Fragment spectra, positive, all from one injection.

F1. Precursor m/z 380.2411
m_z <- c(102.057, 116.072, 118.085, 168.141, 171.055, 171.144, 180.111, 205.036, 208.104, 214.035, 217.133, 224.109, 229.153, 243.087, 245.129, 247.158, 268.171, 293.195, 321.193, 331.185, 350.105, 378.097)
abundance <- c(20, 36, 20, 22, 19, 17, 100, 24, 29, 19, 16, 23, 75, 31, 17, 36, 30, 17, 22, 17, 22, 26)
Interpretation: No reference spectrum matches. Formula: undetermined. Small ions: 118.085 C5H12NO2+, 116.072 C5H10NO2+, 102.057 C4H8NO2+. Retention 221 s.

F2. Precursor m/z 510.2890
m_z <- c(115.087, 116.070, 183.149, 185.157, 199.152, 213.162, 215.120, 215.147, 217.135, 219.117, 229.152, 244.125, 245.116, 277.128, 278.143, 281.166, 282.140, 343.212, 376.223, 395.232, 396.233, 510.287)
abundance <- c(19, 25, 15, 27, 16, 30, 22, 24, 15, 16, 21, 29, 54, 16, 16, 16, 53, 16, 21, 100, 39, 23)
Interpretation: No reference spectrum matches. Formula: undetermined. Small ions: 116.070 C5H10NO2+, 115.087 C5H11N2O+. Retention 223 s.

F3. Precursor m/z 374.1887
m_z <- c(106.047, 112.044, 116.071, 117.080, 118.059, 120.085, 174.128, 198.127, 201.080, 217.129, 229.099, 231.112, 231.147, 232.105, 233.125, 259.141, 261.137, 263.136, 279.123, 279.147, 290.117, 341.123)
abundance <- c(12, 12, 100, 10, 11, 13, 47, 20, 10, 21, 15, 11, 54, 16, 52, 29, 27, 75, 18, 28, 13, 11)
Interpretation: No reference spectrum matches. Formula: undetermined. Small ions: 116.071 C5H10NO2+. Retention 225 s.

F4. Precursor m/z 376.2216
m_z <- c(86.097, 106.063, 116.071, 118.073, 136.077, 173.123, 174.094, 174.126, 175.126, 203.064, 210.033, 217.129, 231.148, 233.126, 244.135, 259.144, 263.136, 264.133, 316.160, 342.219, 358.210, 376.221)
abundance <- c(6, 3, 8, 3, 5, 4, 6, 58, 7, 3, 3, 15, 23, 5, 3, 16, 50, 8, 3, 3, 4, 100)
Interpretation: Ion formula probably C20H30N3O4+. Likely class: Carboxylic acids and derivatives. A better scan would help confirm this. Retention 226 s.
Assigned peaks: 86.097 C5H12N+; 106.063 C7H8N+; 116.071 C5H10NO2+; 136.077 C8H10NO+; 174.126 C12H16N+; 231.148 C14H19N2O+; 233.126 C13H17N2O2+; 244.135 C15H18NO2+; 259.144 C15H19N2O2+; 263.136 C14H19N2O3+; 264.133 C13H18N3O3+; 358.210 C20H28N3O3+ loss of H2O; 376.221 C20H30N3O4+ (precursor)

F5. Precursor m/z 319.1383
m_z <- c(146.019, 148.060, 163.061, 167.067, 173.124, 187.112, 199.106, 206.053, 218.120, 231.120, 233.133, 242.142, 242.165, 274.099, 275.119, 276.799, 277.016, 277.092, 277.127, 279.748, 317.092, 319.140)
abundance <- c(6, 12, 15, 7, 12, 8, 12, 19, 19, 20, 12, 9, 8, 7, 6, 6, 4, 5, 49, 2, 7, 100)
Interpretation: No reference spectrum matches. Formula: undetermined. Neutral losses: C2H2O to 277.127, C3H6 to 277.092. Retention 228 s.

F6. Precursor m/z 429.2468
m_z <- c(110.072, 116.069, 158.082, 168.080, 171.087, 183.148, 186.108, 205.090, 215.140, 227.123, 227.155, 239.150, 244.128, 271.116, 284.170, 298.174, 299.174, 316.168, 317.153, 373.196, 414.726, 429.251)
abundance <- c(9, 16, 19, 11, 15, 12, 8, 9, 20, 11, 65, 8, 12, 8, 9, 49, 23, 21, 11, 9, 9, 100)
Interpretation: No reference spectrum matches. Formula: undetermined. Small ions: 116.069 C5H10NO2+. Retention 229 s.

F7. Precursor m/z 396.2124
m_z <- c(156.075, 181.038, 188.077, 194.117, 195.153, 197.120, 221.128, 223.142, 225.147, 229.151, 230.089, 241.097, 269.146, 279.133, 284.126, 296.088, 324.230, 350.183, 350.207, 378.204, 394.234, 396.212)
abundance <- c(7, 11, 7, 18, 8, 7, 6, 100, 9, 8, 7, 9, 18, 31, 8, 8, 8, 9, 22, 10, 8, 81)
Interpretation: Likely formula C19H29N3O6 ([M+H]+, ion C19H30N3O6+). Likely class: Carboxylic acids and derivatives. A better scan would help confirm this. Retention 231 s.
Assigned peaks: 156.075 C6H10N3O2+; 194.117 C11H16NO2+; 221.128 C12H17N2O2+; 279.133 C14H19N2O4+; 296.088 C12H14N3O6+; 324.230 C17H30N3O3+ loss of C2O3; 350.207 C18H28N3O4+ loss of CH2O2; 378.204 C19H28N3O5+ loss of H2O

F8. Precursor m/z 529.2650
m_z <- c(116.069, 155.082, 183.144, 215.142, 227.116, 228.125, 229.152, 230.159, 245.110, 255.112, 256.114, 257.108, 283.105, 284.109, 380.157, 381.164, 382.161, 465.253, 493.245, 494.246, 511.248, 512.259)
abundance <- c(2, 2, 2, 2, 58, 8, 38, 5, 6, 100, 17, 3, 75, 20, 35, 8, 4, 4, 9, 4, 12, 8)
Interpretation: Ion formula probably C27H37N4O7+. Another ion of the same compound would help confirm this. Retention 234 s.
Assigned peaks: 229.152 C11H21N2O3+; 255.112 C15H15N2O2+; 381.164 C18H25N2O7+; 465.253 C26H33N4O4+ loss of CH2O2 + H2O; 493.245 C27H33N4O5+ loss of 2 H2O

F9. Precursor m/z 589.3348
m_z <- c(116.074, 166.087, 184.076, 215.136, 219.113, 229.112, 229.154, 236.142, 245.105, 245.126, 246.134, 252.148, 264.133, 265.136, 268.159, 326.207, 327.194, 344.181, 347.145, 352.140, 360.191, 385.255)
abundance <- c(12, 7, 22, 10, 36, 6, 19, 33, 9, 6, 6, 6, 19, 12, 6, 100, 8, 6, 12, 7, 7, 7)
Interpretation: Likely formula C29H44N6O7 ([M+H]+, ion C29H45N6O7+). A better scan would help confirm this. Retention 235 s.
Assigned peaks: 166.087 C9H12NO2+; 184.076 C12H10NO+; 219.113 C12H15N2O2+; 229.112 C5H17N4O6+; 229.154 C11H21N2O3+; 236.142 C17H18N+; 252.148 C16H18N3+; 264.133 C13H18N3O3+; 268.159 C8H22N5O5+; 352.140 C17H22NO7+

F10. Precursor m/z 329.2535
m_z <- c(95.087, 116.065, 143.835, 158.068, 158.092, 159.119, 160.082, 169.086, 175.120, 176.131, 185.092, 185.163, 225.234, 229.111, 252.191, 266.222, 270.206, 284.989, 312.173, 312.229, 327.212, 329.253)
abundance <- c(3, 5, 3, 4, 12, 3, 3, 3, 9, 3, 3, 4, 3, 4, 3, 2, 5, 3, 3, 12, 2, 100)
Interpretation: Likely formula C16H32N4O3 ([M+H]+, ion C16H33N4O3+). Likely class: Carboxylic acids and derivatives. Retention 236 s.
Ranked candidates for C16H32N4O3 [M+H]+: C10:0 N-Acyl Arginine, CCCCCCCCCC(=O)NC(CCCNC(=N)N)C(=O)O (in silico): 0.11; other: 0.89
Assigned peaks: 95.087 C7H11+; 158.092 C6H12N3O2+; 169.086 C9H13O3+; 185.092 C8H13N2O3+; 185.163 C10H21N2O+; 225.234 C14H29N2+; 266.222 C15H28N3O+ loss of CH5NO2; 270.206 C15H28NO3+ loss of CH5N3; 312.229 C16H30N3O3+ loss of NH3; 329.253 C16H33N4O3+ (precursor)

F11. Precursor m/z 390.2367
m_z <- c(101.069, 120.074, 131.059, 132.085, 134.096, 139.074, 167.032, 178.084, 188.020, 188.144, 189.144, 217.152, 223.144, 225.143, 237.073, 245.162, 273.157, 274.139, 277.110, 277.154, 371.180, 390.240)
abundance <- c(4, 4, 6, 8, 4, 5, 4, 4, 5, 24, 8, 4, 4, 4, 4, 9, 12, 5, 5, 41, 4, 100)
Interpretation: Ion formula probably C21H32N3O4+. A better scan would help confirm this. Retention 241 s.
Assigned peaks: 101.069 C4H9N2O+; 131.059 C8H7N2+; 134.096 C9H12N+; 178.084 C10H12NO2+; 188.144 C13H18N+; 217.152 C10H21N2O3+; 223.144 C12H19N2O2+; 273.157 C16H21N2O2+; 277.154 C15H21N2O3+; 390.240 C21H32N3O4+ (precursor)

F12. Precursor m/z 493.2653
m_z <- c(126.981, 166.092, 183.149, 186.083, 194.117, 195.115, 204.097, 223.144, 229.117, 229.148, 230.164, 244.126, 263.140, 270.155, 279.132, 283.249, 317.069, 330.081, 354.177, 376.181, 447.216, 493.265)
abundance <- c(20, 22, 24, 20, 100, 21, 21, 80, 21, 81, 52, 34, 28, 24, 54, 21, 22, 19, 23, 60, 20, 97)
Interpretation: Likely formula C24H36N4O7 ([M+H]+, ion C24H37N4O7+). A better scan would help confirm this. Retention 241 s.
Assigned peaks: 183.149 C10H19N2O+; 194.117 C11H16NO2+; 195.115 C15H15+; 204.097 C7H14N3O4+; 223.144 C12H19N2O2+; 229.117 C10H17N2O4+; 230.164 C14H20N3+; 244.126 C10H18N3O4+; 270.155 C10H24NO7+; 283.249 C15H31N4O+; 447.216 C23H31N2O7+ loss of CH6N2; 493.265 C24H37N4O7+ (precursor)

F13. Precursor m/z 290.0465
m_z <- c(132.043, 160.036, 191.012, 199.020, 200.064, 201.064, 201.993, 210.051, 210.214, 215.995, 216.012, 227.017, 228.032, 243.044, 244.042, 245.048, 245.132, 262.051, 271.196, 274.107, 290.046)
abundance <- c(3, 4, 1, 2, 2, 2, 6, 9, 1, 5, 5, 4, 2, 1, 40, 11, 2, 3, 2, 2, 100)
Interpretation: Likely formula C14H11NO4S ([M+H]+, ion C14H12NO4S+). Retention 242 s.
Assigned peaks: 132.043 C8H6NO+; 199.020 C12H7OS+ loss of C2H5NO3; 216.012 C11H6NO2S+ loss of C3H6O2; 227.017 C13H7O2S+ loss of CH5NO2; 244.042 C13H10NO2S+ loss of CH2O2; 262.051 C13H12NO3S+ loss of CO; 290.046 C14H12NO4S+ (precursor)

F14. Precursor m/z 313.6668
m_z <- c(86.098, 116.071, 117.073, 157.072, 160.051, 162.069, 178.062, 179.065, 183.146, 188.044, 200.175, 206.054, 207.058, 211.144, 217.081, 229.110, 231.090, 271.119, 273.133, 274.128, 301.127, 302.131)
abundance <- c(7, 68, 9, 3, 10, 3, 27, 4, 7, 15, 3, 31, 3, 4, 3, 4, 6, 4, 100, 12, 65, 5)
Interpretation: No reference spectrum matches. Formula: undetermined. Small ions: 86.098 C5H12N+. Retention 248 s.

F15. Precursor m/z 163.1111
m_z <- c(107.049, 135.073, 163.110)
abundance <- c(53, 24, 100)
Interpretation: Composition C11H15O+; not identified further. A better scan would help confirm this. Retention 249 s.
Assigned peaks: 107.049 C7H7O+ loss of C4H8; 163.110 C11H15O+ (precursor)

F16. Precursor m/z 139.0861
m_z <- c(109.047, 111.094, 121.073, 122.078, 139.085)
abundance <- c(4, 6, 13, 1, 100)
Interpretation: Likely formula C7H10N2O ([M+H]+, ion C7H11N2O+). Retention 252 s.

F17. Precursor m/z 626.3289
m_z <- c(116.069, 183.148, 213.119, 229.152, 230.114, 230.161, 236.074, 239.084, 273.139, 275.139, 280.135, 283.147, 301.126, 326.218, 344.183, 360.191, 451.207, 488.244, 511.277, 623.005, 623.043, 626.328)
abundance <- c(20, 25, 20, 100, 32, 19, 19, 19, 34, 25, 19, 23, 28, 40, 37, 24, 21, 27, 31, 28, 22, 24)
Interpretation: Likely formula C31H43N7O7 ([M+H]+, ion C31H44N7O7+). A better scan would help confirm this. Retention 252 s.
Assigned peaks: 213.119 C5H17N4O5+; 229.152 C11H21N2O3+; 230.161 C9H20N5O2+; 275.139 C15H19N2O3+; 626.328 C31H44N7O7+ (precursor)

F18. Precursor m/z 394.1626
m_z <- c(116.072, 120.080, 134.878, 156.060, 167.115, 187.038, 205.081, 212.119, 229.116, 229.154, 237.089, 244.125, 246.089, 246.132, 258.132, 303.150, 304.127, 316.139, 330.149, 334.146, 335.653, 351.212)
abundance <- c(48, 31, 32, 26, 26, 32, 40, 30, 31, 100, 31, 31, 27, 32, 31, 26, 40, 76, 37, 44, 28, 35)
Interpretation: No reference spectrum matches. Formula: undetermined. Neutral losses: CH2O2 + H2O to 330.149. Small ions: 116.072 C5H10NO2+. Retention 253 s.

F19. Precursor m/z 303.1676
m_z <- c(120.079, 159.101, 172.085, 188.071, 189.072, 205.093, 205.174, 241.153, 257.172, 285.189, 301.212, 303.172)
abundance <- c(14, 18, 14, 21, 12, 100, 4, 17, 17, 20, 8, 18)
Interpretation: Ion formula probably C17H23N2O3+. A better scan would help confirm this. Much of the strong signal is not assigned to this ion. Retention 255 s.

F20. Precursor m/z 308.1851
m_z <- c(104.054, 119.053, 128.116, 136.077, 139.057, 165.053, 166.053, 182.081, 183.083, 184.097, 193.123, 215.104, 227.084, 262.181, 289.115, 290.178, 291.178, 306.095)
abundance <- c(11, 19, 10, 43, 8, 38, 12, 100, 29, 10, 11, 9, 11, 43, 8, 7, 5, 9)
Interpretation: Likely Tyr-C8:0, CCCCCCCC(=O)NC(Cc1ccc(O)cc1)C(=O)O or a close isomer (C17H25NO4, [M+H]+). Likely class: Carboxylic acids and derivatives. Retention 256 s.
Ranked candidates for C17H25NO4 [M+H]+: Tyr-C8:0, CCCCCCCC(=O)NC(Cc1ccc(O)cc1)C(=O)O: 0.16; other: 0.84
Assigned peaks: 136.077 C8H10NO+; 165.053 C9H9O3+; 182.081 C9H12NO3+; 184.097 C9H14NO3+; 193.123 C12H17O2+; 262.181 C16H24NO2+ loss of CH2O2

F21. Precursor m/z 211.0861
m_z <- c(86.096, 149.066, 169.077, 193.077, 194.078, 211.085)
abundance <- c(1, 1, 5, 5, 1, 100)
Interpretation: Tentatively 1-acetyl beta carboline, CC(=O)c1nccc2c1[nH]c1ccccc12 (C13H10N2O, [M+H]+). Retention 259 s.
Ranked candidates for C13H10N2O [M+H]+: 1-acetyl beta carboline, CC(=O)c1nccc2c1[nH]c1ccccc12: 0.56; 1-(9H-pyrido[3,4-b]indol-3-yl)ethanone, CC(=O)c1cc2c(cn1)[nH]c1ccccc12: 0.04; other: 0.40
Assigned peaks: 169.077 C11H9N2+ loss of C2H2O; 193.077 C13H9N2+ loss of H2O; 211.085 C13H11N2O+ (precursor)

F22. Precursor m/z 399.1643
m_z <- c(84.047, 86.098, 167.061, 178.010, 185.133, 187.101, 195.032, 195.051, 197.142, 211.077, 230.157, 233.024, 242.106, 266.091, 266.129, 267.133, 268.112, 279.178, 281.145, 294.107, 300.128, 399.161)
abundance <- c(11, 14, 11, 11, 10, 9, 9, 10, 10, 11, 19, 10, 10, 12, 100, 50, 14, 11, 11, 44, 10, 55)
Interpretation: Likely formula C20H22N4O5 ([M+H]+, ion C20H23N4O5+). A better scan would help confirm this. Retention 259 s.
Ranked candidates for C20H22N4O5 [M+H]+: CC(C)C(NC(=O)c1cc2c(cn1)[nH]c1ccccc12)C(=O)NC(CO)C(=O)O (in silico): 0.18; other: 0.82
Assigned peaks: 167.061 C11H7N2+; 185.133 C14H17+; 195.051 C7H7N4O3+; 211.077 C14H11O2+; 266.091 C15H12N3O2+; 266.129 C16H16N3O+; 294.107 C13H16N3O5+

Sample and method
Organism: Staphylococcus capitis
Mass spectrometer: maXis
Run details: medium: Tryptic Soy Broth; setting: healthy human skin isolate; material: bacterial culture supernatant extract; extract: methanol
Dataset: Staphylococcus healthy skin isolates
